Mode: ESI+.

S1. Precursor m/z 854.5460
>20%: m/z 103.039 [C4H7O3+], 233.190 [C16H25O+], 277.216 [C18H29O2+]
5-20%: m/z 121.065 [C8H9O+], 133.086 [C6H13O3+], 147.065 [C6H11O4+], 147.080 [C10H11O+], 165.091 [C10H13O2+]
Which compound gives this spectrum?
Tentatively CCCCCCCCc1ccc(OCCOCCOCCOCCOCCOCCOCCOCCOCCOCCOCCOCCOCCOCC(=O)O)cc1 or a related isomer (C42H76O16, [M+NH4]+). tR 14.7 min.
Possible structures for C42H76O16 [M+NH4]+ (probability): CCCCCCCCc1ccc(OCCOCCOCCOCCOCCOCCOCCOCCOCCOCCOCCOCCOCCOCC(=O)O)cc1, p=0.30 | CC(C)(C)CC(C)(C)c1ccc(OCCOCCOCCOCCOCCOCCOCCOCCOCCOCCOCCOCCOCCOCC(=O)O)cc1 (in silico), p=0.12 | something else, p=0.58

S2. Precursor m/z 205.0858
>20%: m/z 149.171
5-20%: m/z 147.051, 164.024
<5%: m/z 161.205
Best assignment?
Ion formula C12H13O3+; adduct and structure open. This scan alone may not settle the call. Some main peaks are unassigned, so the spectrum may be mixed. tR 13.6 min.

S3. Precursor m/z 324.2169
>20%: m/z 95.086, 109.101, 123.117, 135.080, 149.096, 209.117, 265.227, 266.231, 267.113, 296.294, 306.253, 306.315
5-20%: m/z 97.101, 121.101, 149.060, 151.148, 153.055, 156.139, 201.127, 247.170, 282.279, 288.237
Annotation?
Ion formula probably C18H30NO4+. This scan alone may not settle the call. tR 14.1 min.

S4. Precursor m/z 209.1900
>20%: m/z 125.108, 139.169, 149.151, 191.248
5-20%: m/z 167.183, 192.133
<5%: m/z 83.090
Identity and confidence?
Ion formula C14H25O+; adduct and structure open. This scan alone may not settle the call. Some main peaks are unassigned, so the spectrum may be mixed. tR 14.2 min.

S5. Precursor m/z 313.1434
>20%: m/z 91.054 [C7H7+], 149.023 [C8H5O3+], 149.060 [C9H9O2+]
5-20%: m/z 95.086 [C7H11+], 109.101 [C8H13+], 121.028 [C7H5O2+], 123.117 [C9H15+], 135.080 [C9H11O+], 138.128, 140.143, 149.096 [C10H13O+], 150.063, 189.090 [C12H13O2+], 190.094, 277.217
<5%: m/z 97.101 [C7H13+], 121.101 [C9H13+], 191.070 [C11H11O3+]
What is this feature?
Tentatively Benzyl butyl phthalate, CCCCOC(=O)c1ccccc1C(=O)OCc1ccccc1 or a related isomer (C19H20O4, [M+H]+). Likely class: Benzene and substituted derivatives. tR 13.5 min.
Possible structures for C19H20O4 [M+H]+ (probability): Benzyl butyl phthalate, CCCCOC(=O)c1ccccc1C(=O)OCc1ccccc1, p=0.69 | something else, p=0.31

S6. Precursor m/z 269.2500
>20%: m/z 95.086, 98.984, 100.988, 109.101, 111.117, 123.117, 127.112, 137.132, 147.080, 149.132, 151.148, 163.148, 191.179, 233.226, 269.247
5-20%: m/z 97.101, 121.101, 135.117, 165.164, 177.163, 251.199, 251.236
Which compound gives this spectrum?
Unknown. tR 14.4 min.

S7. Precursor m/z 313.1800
>20%: m/z 107.049 [C7H7O+], 135.080 [C9H11O+]
5-20%: m/z 142.159, 149.060 [C9H9O2+], 172.170, 191.107 [C12H15O2+], 215.143 [C15H19O+ (C5H6O2 lost)]
What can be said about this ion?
Ion C20H25O3+, likely [M+H]+ of C20H24O3; structure open. tR 14.4 min.
Possible structures for C20H24O3 [M+H]+ (probability): 2-[[4-[2-(4-ethoxyphenyl)propan-2-yl]phenoxy]methyl]oxirane, CCOc1ccc(C(C)(C)c2ccc(OCC3CO3)cc2)cc1, p=0.22 | COc1ccc(C(C)(C)c2ccc(OC(C)=O)c(C)c2)cc1C, p=0.06 | CCOc1ccc(C(C(=O)CC)c2ccc(OCC)cc2)cc1 (in silico), p=0.04 | something else, p=0.68

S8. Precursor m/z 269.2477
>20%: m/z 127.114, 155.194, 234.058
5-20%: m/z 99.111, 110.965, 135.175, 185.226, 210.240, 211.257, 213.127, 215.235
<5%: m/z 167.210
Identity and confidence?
Ion formula probably C17H33O2+. This scan alone may not settle the call. Some main peaks are unassigned, so the spectrum may be mixed. tR 13.5 min.

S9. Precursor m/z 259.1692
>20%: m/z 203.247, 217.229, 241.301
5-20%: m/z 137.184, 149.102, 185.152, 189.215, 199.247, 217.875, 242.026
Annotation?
Ion formula C17H23O2+; adduct and structure open. This scan alone may not settle the call. Some main peaks are unassigned, so the spectrum may be mixed. tR 14.1 min.

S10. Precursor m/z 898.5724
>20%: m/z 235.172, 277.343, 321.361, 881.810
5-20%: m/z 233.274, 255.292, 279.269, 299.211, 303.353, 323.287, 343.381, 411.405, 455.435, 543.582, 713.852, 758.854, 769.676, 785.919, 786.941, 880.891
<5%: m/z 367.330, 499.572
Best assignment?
Ion formula C44H84NO17+; adduct and structure open. This scan alone may not settle the call. Some main peaks are unassigned, so the spectrum may be mixed. tR 14.6 min.

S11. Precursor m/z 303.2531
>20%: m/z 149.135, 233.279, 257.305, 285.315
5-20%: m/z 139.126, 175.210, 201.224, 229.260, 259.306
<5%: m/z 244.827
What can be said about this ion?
Ion formula probably C17H35O4+. This scan alone may not settle the call. Some main peaks are unassigned, so the spectrum may be mixed. tR 13.5 min.

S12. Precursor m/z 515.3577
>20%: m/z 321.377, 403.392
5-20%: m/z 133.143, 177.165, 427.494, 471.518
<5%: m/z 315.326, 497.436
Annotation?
Ion formula C28H51O8+; adduct and structure open. This scan alone may not settle the call. Some main peaks are unassigned, so the spectrum may be mixed. tR 14.7 min.

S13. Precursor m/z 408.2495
>20%: m/z 223.108 [C11H15N2O3+], 306.181 [C16H24N3O3+], 324.192 [C16H26N3O4+ (C5H8O lost)], 372.228 [C21H30N3O3+ (2 H2O lost)], 390.239 [C21H32N3O4+ (H2O lost)], 408.249 [C21H34N3O5+ (precursor)]
5-20%: m/z 222.124 [C11H16N3O2+], 307.165 [C16H23N2O4+]
Best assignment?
Ion formula probably C21H34N3O5+. tR 14.4 min.

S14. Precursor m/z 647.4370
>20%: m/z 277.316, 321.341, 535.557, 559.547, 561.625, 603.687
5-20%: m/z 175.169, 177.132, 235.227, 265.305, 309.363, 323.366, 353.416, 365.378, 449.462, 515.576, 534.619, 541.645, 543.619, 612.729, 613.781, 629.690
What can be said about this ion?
Ion formula probably C34H63O11+. This scan alone may not settle the call. Some main peaks are unassigned, so the spectrum may be mixed. tR 14.0 min.

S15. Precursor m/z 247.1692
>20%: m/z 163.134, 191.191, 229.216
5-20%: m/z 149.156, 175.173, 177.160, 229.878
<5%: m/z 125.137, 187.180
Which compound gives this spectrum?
Ion formula C16H23O2+; adduct and structure open. This scan alone may not settle the call. Some main peaks are unassigned, so the spectrum may be mixed. tR 13.8 min.

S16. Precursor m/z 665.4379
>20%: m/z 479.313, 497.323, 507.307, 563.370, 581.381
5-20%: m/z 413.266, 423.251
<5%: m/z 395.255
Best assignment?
Ion formula probably C32H66NaO12+. This ion alone may not settle the call. Some main peaks are unassigned, so the spectrum may be mixed. tR 13.7 min.

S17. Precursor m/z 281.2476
>20%: m/z 95.086 [C7H11+], 97.026, 109.101 [C8H13+], 111.117 [C8H15+], 113.060 [C6H9O2+], 121.101 [C9H13+], 123.080 [C8H11O+], 123.117 [C9H15+], 125.096 [C8H13O+], 135.117 [C10H15+], 137.133 [C10H17+], 149.132 [C11H17+], 151.148 [C11H19+], 169.120, 187.148, 205.195 [C15H25+ (C3H8O2 lost)], 223.168 [C14H23O2+ (C4H10 lost)], 245.190, 245.226 [C18H29+ (2 H2O lost)], 263.200, 263.236 [C18H31O+ (H2O lost)]
5-20%: m/z 149.060
Identity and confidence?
Ion formula probably C18H33O2+. This scan alone may not settle the call. tR 13.5 min.

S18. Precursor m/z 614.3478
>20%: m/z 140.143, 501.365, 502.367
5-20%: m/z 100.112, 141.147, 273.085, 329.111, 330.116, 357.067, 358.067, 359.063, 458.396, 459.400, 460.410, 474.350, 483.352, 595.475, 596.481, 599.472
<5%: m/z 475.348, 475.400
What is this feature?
By mass alone: 140.143 C9H18N+, 100.112 C6H14N+. tR 13.7 min.

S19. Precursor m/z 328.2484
>20%: m/z 140.107 [C8H14NO+], 310.238 [C18H32NO3+ (H2O lost)]
5-20%: m/z 93.070 [C7H9+], 95.086 [C7H11+], 98.096 [C6H12N+], 100.076 [C5H10NO+], 107.085 [C8H11+], 109.101 [C8H13+], 113.060 [C6H9O2+], 121.101 [C9H13+], 123.117 [C9H15+], 127.075 [C7H11O2+], 135.080 [C9H11O+], 141.091 [C8H13O2+], 155.106 [C9H15O2+], 173.128, 188.152, 244.103, 245.085, 254.088, 310.309
<5%: m/z 118.086 [C5H12NO2+]
Which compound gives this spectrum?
Ion formula probably C18H34NO4+. tR 14.7 min.

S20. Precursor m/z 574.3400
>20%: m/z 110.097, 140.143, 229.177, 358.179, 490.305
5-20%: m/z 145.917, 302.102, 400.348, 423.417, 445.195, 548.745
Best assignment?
By mass alone: 140.143 C9H18N+, 110.097 C7H12N+. tR 14.6 min.

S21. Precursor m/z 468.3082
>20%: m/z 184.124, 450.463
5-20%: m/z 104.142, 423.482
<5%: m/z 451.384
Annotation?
Ion formula probably C22H47NO7P+. Some main peaks are unassigned, so the spectrum may be mixed. tR 14.9 min.

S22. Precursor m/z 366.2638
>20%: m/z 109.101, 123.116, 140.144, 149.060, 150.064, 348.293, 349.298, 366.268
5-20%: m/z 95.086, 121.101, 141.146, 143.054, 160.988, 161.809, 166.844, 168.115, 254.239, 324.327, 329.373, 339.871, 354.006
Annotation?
By mass alone: 140.144 C9H18N+, 123.116 C9H15+, 121.101 C9H13+, 109.101 C8H13+, 95.086 C7H11+. tR 14.6 min.

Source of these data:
Sample origin: Homo sapiens
Instrument: LTQ Orbitrap Velos
Treatment: icMERS-CoV infection
Time: 48 h
Method: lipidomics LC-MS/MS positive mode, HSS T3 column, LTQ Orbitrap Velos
Material: primary human airway epithelial cells
Title: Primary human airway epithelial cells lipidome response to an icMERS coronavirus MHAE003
